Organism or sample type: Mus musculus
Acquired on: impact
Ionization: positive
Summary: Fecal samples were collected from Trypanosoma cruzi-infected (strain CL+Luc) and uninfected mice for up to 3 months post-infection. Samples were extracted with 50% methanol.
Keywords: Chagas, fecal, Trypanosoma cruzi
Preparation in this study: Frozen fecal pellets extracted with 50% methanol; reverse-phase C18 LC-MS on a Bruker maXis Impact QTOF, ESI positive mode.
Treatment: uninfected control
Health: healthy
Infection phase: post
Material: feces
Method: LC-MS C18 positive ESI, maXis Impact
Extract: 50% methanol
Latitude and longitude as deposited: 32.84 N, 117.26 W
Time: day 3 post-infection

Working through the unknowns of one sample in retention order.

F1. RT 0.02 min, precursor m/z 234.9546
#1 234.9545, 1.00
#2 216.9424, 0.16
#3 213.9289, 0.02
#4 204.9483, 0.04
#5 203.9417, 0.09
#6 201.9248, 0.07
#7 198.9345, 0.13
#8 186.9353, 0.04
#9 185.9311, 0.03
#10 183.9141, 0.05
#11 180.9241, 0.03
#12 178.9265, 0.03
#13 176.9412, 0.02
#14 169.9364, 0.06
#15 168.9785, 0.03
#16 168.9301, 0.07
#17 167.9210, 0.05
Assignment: Reads as inorganic or metal-containing ion. Estimated probability 0.80.

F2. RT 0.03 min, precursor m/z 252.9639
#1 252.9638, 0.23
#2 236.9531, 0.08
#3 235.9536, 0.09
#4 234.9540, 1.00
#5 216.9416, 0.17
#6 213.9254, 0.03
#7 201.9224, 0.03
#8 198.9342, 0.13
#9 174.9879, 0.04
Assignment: Reads as inorganic or metal-containing ion. Estimated probability 0.80.

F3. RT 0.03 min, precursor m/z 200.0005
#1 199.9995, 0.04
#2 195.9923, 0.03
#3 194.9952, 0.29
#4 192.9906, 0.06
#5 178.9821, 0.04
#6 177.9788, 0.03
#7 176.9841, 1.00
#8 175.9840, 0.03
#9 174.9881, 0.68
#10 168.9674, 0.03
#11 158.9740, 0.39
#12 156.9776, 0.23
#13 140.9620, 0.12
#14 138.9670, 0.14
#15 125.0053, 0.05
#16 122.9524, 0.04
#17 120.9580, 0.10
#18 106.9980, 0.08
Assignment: Reads as inorganic or metal-containing ion. Estimated probability 0.80.

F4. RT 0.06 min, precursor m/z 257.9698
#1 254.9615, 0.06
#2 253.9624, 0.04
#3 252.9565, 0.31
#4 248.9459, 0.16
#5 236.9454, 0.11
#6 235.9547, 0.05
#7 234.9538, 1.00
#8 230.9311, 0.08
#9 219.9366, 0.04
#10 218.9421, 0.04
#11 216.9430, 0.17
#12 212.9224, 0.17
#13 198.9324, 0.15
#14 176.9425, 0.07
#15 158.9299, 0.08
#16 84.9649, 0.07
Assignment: Reads as inorganic or metal-containing ion. Estimated probability 0.80.

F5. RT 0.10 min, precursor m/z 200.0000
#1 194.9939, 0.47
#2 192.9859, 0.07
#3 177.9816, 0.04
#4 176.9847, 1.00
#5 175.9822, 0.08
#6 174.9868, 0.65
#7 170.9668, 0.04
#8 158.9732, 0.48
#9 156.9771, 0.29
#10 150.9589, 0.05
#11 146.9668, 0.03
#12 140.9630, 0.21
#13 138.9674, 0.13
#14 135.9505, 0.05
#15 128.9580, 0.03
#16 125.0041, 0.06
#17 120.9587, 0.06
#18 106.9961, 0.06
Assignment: Reads as inorganic or metal-containing ion. Estimated probability 0.80.

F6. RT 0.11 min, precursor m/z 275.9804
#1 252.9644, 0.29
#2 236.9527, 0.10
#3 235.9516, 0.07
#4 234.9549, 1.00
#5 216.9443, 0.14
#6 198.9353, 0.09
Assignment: Reads as inorganic or metal-containing ion. Estimated probability 0.80.

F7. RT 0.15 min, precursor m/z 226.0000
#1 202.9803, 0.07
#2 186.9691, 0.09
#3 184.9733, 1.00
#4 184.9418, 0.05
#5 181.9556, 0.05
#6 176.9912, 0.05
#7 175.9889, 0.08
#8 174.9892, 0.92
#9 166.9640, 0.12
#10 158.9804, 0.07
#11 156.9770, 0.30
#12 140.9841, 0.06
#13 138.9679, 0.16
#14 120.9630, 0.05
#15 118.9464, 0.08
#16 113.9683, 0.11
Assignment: Reads as inorganic or metal-containing ion. Estimated probability 0.80.

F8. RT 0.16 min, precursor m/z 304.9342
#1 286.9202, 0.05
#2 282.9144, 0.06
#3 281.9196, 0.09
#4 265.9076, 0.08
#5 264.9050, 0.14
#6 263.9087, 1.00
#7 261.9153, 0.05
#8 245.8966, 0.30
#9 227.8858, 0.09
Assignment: Reads as inorganic or metal-containing ion. Estimated probability 0.80.

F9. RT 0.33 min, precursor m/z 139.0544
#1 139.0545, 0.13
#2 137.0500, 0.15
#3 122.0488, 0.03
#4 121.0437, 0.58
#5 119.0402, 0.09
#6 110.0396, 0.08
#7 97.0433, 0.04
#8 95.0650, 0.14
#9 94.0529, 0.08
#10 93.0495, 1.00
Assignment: Losses from the precursor: H2O to 121.0437, CO2 to 95.0650, CH2O2 to 93.0495. Tentative formulas, best first: C3H11N2O2S+ (score 0.42, explains 45%). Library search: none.

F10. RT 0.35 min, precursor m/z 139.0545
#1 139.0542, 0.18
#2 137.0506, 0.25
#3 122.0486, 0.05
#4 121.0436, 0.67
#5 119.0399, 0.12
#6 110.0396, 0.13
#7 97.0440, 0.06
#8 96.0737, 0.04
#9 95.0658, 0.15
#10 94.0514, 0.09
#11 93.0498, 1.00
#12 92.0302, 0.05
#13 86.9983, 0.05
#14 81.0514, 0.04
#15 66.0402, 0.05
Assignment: Losses from the precursor: H2O to 121.0436, CH2O2 to 93.0498. Tentative formulas, best first: C3H11N2O2S+ (score 0.61, explains 36%). If right, neutral C3H10N2O2S, [M+H]+. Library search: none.

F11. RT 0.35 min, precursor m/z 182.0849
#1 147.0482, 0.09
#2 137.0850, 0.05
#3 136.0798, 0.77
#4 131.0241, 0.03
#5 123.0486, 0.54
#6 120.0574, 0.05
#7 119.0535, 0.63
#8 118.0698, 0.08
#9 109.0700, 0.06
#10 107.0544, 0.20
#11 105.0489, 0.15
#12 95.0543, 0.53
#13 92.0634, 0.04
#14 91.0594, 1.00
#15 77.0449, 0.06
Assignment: Losses from the precursor: CH2O2 to 136.0798. Tentative formulas, best first: C6H16NO3S+ (score 0.85, explains 62%). If right, neutral C6H15NO3S, [M+H]+. Assuming C6H16NO3S+: main product ions: 136.0798 C5H14NOS+, 123.0486 C4H11O2S+, 119.0535 C5H11OS+, 91.0594 C4H11S+. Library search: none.

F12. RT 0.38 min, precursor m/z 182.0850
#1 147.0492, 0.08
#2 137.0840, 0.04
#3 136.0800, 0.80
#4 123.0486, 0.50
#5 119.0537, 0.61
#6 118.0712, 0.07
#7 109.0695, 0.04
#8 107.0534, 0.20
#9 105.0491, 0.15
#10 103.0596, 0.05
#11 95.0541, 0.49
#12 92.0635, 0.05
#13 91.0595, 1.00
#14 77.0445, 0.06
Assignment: Losses from the precursor: CH2O2 to 136.0800, C2H5NO2 to 107.0534. Tentative formulas, best first: C6H16NO3S+ (score 0.84, explains 64%). If right, neutral C6H15NO3S, [M+H]+. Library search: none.

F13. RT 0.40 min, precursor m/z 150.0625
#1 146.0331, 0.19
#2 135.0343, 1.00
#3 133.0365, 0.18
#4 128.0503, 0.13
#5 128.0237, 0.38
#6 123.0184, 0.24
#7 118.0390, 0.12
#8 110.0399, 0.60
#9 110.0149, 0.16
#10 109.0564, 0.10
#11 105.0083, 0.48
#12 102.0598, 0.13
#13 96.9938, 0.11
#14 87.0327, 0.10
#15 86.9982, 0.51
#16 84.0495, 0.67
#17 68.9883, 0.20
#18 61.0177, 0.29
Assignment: Losses from the precursor: NH3 to 133.0365, CH4S to 102.0598. No confident formula. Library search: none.

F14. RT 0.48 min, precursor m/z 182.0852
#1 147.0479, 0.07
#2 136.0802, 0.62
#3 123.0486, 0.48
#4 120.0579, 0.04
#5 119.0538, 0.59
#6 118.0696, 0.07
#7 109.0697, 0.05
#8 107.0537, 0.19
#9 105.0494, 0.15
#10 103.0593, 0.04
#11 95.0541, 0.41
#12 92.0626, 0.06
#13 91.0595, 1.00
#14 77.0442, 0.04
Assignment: Losses from the precursor: CH2O2 to 136.0802, C2H5NO2 to 107.0537. Tentative formulas, best first: C6H16NO3S+ (score 0.89, explains 69%). If right, neutral C6H15NO3S, [M+H]+. Assuming C6H16NO3S+: fragments: 136.0802 C5H14NOS+, 123.0486 C4H11O2S+, 119.0538 C5H11OS+, 118.0696 C5H12NS+, 107.0537 C4H11OS+, 91.0595 C4H11S+. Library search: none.

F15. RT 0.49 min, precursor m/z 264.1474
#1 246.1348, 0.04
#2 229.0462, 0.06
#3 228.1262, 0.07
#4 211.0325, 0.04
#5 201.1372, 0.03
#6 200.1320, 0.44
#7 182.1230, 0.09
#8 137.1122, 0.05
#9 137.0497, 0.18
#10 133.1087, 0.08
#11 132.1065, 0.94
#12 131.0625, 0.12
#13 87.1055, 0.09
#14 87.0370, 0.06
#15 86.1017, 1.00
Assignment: Losses from the precursor: CH2O2 + H2O to 200.1320. Tentative composition C11H22NO6+. This scan alone may not settle the call. Much of the strong signal is not assigned to this ion.

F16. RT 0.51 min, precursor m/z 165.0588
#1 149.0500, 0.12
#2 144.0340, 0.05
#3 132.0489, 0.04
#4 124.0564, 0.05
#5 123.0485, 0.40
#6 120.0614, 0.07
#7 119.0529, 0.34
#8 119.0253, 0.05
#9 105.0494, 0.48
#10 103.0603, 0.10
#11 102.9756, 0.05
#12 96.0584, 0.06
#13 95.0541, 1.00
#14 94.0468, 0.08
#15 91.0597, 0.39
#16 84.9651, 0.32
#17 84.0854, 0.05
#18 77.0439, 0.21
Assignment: Losses from the precursor: C2H2O to 123.0485, CH2O2 to 119.0529. No confident formula. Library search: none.

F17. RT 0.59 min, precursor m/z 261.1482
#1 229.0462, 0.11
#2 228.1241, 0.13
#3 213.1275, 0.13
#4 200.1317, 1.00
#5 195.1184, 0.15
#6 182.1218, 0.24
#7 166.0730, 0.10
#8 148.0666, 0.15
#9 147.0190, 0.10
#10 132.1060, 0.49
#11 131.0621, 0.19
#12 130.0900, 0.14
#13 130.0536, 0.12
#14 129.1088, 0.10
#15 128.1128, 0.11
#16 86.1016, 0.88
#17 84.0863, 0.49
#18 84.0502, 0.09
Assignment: Losses from the precursor: C5H7NO3 to 132.1060. Tentative composition C11H21N2O5+. This scan alone may not settle the call. Much of the strong signal is not assigned to this ion.

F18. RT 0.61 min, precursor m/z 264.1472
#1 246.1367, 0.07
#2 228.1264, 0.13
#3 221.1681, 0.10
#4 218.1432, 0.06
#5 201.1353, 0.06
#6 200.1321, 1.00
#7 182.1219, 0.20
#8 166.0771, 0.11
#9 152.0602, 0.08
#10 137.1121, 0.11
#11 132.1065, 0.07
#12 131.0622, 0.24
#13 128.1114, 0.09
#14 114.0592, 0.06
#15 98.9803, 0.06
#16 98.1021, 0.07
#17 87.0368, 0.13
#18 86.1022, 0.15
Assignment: Losses from the precursor: 2 H2O to 228.1264, CH2O2 + H2O to 200.1321. Tentative composition C11H22NO6+. This scan alone may not settle the call. Much of the strong signal is not assigned to this ion.

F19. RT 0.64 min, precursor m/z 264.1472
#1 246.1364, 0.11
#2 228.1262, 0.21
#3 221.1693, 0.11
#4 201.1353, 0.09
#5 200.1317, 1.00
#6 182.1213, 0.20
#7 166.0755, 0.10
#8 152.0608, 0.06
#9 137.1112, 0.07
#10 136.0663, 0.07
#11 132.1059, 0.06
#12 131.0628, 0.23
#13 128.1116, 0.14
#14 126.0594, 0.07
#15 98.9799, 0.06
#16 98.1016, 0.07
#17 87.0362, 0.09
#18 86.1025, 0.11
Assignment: Losses from the precursor: H2O to 246.1364, 2 H2O to 228.1262, CH2O2 + H2O to 200.1317. The ion is C11H22NO6+. This scan alone may not settle the call. Much of the strong signal is not assigned to this ion.

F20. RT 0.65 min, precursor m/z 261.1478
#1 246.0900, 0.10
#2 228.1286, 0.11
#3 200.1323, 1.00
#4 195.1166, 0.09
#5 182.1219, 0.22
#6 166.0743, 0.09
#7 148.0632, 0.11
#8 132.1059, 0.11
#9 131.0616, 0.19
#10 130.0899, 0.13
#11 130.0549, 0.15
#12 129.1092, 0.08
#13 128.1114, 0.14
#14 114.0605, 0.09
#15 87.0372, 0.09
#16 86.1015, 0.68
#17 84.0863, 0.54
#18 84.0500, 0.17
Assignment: Losses from the precursor: C5H7NO3 to 132.1059. Tentative composition C11H21N2O5+. This scan alone may not settle the call. Much of the strong signal is not assigned to this ion.

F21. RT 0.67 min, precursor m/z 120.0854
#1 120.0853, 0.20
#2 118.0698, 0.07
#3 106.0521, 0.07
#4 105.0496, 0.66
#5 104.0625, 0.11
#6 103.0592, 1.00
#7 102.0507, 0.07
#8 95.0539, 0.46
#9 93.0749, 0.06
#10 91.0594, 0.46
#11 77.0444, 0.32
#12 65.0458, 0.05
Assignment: Losses from the precursor: NH3 to 103.0592. Tentative composition C5H14NS+. The call may need more than this one scan.

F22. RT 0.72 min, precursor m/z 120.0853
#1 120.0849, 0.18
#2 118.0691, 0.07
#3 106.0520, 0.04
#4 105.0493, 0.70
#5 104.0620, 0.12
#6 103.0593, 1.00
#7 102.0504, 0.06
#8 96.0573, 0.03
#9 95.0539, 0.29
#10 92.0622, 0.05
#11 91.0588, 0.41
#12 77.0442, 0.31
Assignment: Losses from the precursor: NH3 to 103.0593. Tentative composition C5H14NS+. The call may need more than this one scan.

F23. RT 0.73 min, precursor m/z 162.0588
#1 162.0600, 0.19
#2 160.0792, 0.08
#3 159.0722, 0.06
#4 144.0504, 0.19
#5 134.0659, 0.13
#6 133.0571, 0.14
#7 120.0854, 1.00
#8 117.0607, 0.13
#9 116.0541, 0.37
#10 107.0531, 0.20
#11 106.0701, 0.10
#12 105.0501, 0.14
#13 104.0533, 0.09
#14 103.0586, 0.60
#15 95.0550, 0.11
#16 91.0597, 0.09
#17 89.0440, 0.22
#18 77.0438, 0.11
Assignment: Losses from the precursor: CH2O2 to 116.0541. Likely formula C6H11NO2S ([M+H]+, ion C6H12NO2S+). This scan alone may not settle the call. Estimated probability 0.78.

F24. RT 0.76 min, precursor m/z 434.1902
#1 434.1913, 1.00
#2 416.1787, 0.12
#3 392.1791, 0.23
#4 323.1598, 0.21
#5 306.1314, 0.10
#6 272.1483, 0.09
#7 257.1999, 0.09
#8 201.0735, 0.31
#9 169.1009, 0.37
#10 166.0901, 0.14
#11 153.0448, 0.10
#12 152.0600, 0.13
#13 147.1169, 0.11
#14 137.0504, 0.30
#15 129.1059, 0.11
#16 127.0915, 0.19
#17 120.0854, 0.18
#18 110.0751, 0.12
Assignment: Losses from the precursor: H2O to 416.1787, C2H2O to 392.1791. Likely formula C17H31N5O4S2 ([M+H]+, ion C17H32N5O4S2+). This scan alone may not settle the call. Estimated probability 0.79.

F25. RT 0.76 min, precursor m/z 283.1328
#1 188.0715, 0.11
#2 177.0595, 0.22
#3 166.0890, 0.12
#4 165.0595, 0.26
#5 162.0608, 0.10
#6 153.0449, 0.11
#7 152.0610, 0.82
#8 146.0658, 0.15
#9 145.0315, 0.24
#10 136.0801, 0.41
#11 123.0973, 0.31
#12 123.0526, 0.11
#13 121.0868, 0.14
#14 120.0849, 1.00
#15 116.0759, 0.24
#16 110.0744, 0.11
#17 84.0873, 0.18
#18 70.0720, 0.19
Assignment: Tentative composition C13H19N2O5+. Much of the strong signal is not assigned to this ion.
